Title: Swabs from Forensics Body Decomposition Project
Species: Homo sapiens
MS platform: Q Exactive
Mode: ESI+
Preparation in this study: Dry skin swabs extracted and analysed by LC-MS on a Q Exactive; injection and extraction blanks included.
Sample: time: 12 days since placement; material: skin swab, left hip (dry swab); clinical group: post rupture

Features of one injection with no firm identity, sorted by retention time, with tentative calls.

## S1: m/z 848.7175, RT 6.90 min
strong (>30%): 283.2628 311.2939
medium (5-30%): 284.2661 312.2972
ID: Likely CCCCCCCCCCCCCCCCCC(=O)OCCOCCOCCOCCOCCOCCOCCOC(=O)CCCCCCCCCCCCCCC or a close isomer (C48H94O10, [M+NH4]+). (p = 0.75).
Assigned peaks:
  283.2628 = C18H35O2+
  311.2939 = C20H39O2+
Possible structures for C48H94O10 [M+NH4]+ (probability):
  CCCCCCCCCCCCCCCCCC(=O)OCCOCCOCCOCCOCCOCCOCCOC(=O)CCCCCCCCCCCCCCC: 0.75
  other: 0.25

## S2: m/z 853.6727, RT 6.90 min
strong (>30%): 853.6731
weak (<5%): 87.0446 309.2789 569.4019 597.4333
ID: [M+Na]+ of C48H94O10; a weak lead is CCCCCCCCCCCCCCCCCC(=O)OCCOCCOCCOCCOCCOCCOCCOC(=O)CCCCCCCCCCCCCCC or something close to it. Likely class: Glycerolipids. This scan alone may not settle the call. (p = 0.59).
Assigned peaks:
  87.0446 = C4H7O2+
  309.2789 = C20H37O2+
  569.4019 = C30H58NaO8+
  597.4333 = C32H62NaO8+
  853.6731 = C48H94NaO10+ precursor
Possible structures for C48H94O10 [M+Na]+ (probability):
  CCCCCCCCCCCCCCCCCC(=O)OCCOCCOCCOCCOCCOCCOCCOC(=O)CCCCCCCCCCCCCCC: 0.59
  other: 0.41

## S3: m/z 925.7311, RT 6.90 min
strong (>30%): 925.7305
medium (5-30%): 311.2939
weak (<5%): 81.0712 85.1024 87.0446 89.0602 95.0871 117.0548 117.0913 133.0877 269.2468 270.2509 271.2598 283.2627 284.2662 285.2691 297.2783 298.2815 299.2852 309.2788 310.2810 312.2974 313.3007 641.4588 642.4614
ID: Small ions: 117.0913 C6H13O2+, 117.0548 C5H9O3+, 89.0602 C4H9O2+, 87.0446 C4H7O2+.

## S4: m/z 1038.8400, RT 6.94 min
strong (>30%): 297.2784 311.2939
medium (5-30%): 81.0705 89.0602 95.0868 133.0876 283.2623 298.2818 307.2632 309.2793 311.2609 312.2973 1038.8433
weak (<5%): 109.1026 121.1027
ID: Small ions: 89.0602 C4H9O2+, 81.0705 C6H9+.

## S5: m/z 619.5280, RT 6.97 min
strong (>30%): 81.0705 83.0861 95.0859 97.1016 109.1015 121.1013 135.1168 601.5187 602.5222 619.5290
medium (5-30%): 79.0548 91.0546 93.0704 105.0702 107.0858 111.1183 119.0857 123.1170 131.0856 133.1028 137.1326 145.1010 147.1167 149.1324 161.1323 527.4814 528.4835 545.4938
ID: Ion formula probably C39H71O5+. (p = 0.82).
Assigned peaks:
  79.0548 = C6H7+
  81.0705 = C6H9+
  83.0861 = C6H11+
  91.0546 = C7H7+
  93.0704 = C7H9+
  95.0859 = C7H11+
  97.1016 = C7H13+
  105.0702 = C8H9+
  107.0858 = C8H11+
  109.1015 = C8H13+
  119.0857 = C9H11+
  123.1170 = C9H15+
  131.0856 = C10H11+
  135.1168 = C10H15+
  137.1326 = C10H17+
  145.1010 = C11H13+
  147.1167 = C11H15+
  149.1324 = C11H17+
  161.1323 = C12H17+
  527.4814 = C36H63O2+ (C3H8O3 lost)
  545.4938 = C36H65O3+ (C3H6O2 lost)
  601.5187 = C39H69O4+ (H2O lost)
  619.5290 = C39H71O5+ precursor

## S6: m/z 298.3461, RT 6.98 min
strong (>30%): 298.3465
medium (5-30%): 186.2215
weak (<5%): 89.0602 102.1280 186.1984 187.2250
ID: Tentative formulas, best first: C20H44N+ (46% of fragment height). Assuming C20H44N+: main product ions: 186.2215 C12H28N+, 102.1280 C6H16N+.

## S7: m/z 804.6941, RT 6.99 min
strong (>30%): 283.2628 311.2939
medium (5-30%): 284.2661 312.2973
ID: Likely CCCCCCCCCCCCCCCCCC(=O)OCCOCCOCCOCCOCCOCCOC(=O)CCCCCCCCCCCCCCC or a close isomer (C46H90O9, [M+NH4]+). (p = 0.73).
Assigned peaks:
  283.2628 = C18H35O2+
  311.2939 = C20H39O2+
Possible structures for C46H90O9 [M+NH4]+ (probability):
  CCCCCCCCCCCCCCCCCC(=O)OCCOCCOCCOCCOCCOCCOC(=O)CCCCCCCCCCCCCCC: 0.73
  other: 0.27

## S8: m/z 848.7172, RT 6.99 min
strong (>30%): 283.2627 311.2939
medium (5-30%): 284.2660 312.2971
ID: Likely CCCCCCCCCCCCCCCCCC(=O)OCCOCCOCCOCCOCCOCCOCCOC(=O)CCCCCCCCCCCCCCC or a close isomer (C48H94O10, [M+NH4]+). (p = 0.75).
Assigned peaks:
  283.2627 = C18H35O2+
  311.2939 = C20H39O2+
Possible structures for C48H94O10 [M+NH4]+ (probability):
  CCCCCCCCCCCCCCCCCC(=O)OCCOCCOCCOCCOCCOCCOCCOC(=O)CCCCCCCCCCCCCCC: 0.75
  other: 0.25

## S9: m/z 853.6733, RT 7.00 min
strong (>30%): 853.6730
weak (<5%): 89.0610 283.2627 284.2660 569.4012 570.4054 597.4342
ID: [M+Na]+ of C48H94O10; a weak lead is CCCCCCCCCCCCCCCCCC(=O)OCCOCCOCCOCCOCCOCCOCCOC(=O)CCCCCCCCCCCCCCC or something close to it. (p = 0.60).
Assigned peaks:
  283.2627 = C18H35O2+
  569.4012 = C30H58NaO8+
  597.4342 = C32H62NaO8+
  853.6730 = C48H94NaO10+ precursor
Possible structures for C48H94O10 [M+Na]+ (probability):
  CCCCCCCCCCCCCCCCCC(=O)OCCOCCOCCOCCOCCOCCOCCOC(=O)CCCCCCCCCCCCCCC: 0.60
  other: 0.40

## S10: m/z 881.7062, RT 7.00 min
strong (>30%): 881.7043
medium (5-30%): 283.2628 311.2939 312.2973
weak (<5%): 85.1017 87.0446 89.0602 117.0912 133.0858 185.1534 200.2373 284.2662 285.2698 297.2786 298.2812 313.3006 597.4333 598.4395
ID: Ion formula probably C50H98NaO10+. This scan alone may not settle the call. (p = 0.71).
Assigned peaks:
  85.1017 = C6H13+
  87.0446 = C4H7O2+
  117.0912 = C6H13O2+
  185.1534 = C11H21O2+
  283.2628 = C18H35O2+
  297.2786 = C19H37O2+
  311.2939 = C20H39O2+
  597.4333 = C32H62NaO8+
  881.7043 = C50H98NaO10+ precursor
Possible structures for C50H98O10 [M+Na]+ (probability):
  CCCCCCCCCCCCCCCCCC(=O)OCCOCCOCCOCCOCCOCCOCCOC(=O)CCCCCCCCCCCCCCCCC: 0.28
  CCCCCCCCCCCCCCCCCC(=O)OCC(COCCOCCOCCOCCOCCOC)OC(=O)CCCCCCCCCCCCCCCCC: 0.03
  other: 0.69

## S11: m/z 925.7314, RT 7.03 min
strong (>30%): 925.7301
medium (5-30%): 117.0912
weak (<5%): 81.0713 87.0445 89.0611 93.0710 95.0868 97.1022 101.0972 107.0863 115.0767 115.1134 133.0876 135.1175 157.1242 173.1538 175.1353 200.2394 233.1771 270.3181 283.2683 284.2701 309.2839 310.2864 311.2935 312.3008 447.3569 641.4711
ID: Small ions: 135.1175 C10H15+, 117.0912 C6H13O2+, 107.0863 C8H11+, 97.1022 C7H13+, 87.0445 C4H7O2+.

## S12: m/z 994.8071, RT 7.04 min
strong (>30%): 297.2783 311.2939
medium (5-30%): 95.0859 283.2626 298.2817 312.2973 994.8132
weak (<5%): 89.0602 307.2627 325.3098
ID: Ion formula probably C55H112NO13+. (p = 0.59).
Assigned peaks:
  95.0859 = C7H11+
  283.2626 = C18H35O2+
  297.2783 = C19H37O2+
  307.2627 = C20H35O2+
  311.2939 = C20H39O2+
  325.3098 = C21H41O2+
  994.8132 = C55H112NO13+ precursor
Possible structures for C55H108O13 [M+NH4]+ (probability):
  CCCCCCCCCCCCCCCCCC(=O)OCCOCCOCCOCCOCCOCCOCCOCCOCCOCCOC(=O)CCCCCCCCCCCCCCCC (in silico): 0.22
  other: 0.78

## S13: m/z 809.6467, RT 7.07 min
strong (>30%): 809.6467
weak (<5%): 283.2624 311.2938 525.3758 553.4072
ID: [M+Na]+ of C46H90O9; a weak lead is CCCCCCCCCCCCCCCCCC(=O)OCCOCCOCCOCCOCCOCCOC(=O)CCCCCCCCCCCCCCC or something close to it. This ion alone may not settle the call. (p = 0.69).
Assigned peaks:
  283.2624 = C18H35O2+
  311.2938 = C20H39O2+
  525.3758 = C28H54NaO7+
  553.4072 = C30H58NaO7+
  809.6467 = C46H90NaO9+ precursor

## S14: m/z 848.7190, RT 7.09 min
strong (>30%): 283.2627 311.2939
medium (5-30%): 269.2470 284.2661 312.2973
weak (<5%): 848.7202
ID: Likely CCCCCCCCCCCCCCCCCC(=O)OCCOCCOCCOCCOCCOCCOCCOC(=O)CCCCCCCCCCCCCCC or a close isomer (C48H94O10, [M+NH4]+). (p = 0.75).
Assigned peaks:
  269.2470 = C17H33O2+
  283.2627 = C18H35O2+
  311.2939 = C20H39O2+
  848.7202 = C48H98NO10+ precursor
Possible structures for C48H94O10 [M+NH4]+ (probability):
  CCCCCCCCCCCCCCCCCC(=O)OCCOCCOCCOCCOCCOCCOCCOC(=O)CCCCCCCCCCCCCCC: 0.75
  other: 0.25

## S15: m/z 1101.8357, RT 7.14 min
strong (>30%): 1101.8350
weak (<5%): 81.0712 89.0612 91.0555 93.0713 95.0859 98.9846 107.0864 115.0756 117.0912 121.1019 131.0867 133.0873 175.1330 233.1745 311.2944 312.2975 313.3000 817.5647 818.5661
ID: Small ions: 117.0912 C6H13O2+, 115.0756 C6H11O2+, 107.0864 C8H11+, 95.0859 C7H11+.

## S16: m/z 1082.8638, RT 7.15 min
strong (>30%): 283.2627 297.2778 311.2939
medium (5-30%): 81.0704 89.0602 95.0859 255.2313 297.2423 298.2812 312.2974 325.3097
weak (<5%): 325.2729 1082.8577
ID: Small ions: 95.0859 C7H11+, 89.0602 C4H9O2+, 81.0704 C6H9+.

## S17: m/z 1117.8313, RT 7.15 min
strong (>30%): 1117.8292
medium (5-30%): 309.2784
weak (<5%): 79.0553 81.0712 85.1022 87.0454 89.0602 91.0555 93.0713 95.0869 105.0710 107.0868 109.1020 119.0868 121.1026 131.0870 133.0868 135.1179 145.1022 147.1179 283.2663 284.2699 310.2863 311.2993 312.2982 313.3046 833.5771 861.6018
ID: Small ions: 147.1179 C11H15+, 145.1022 C11H13+, 135.1179 C10H15+, 109.1020 C8H13+, 89.0602 C4H9O2+.

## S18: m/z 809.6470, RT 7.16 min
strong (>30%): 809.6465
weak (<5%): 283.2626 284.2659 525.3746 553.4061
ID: [M+Na]+ of C46H90O9; a weak lead is CCCCCCCCCCCCCCCCCC(=O)OCCOCCOCCOCCOCCOCCOC(=O)CCCCCCCCCCCCCCC or something close to it. This ion alone may not settle the call. (p = 0.69).
Assigned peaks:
  283.2626 = C18H35O2+
  525.3746 = C28H54NaO7+
  553.4061 = C30H58NaO7+
  809.6465 = C46H90NaO9+ precursor

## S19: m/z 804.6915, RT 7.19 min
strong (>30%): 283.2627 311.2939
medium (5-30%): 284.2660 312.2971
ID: Likely CCCCCCCCCCCCCCCCCC(=O)OCCOCCOCCOCCOCCOCCOC(=O)CCCCCCCCCCCCCCC or a close isomer (C46H90O9, [M+NH4]+). (p = 0.73).
Assigned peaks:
  283.2627 = C18H35O2+
  311.2939 = C20H39O2+
Possible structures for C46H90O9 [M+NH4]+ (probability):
  CCCCCCCCCCCCCCCCCC(=O)OCCOCCOCCOCCOCCOCCOC(=O)CCCCCCCCCCCCCCC: 0.73
  other: 0.27
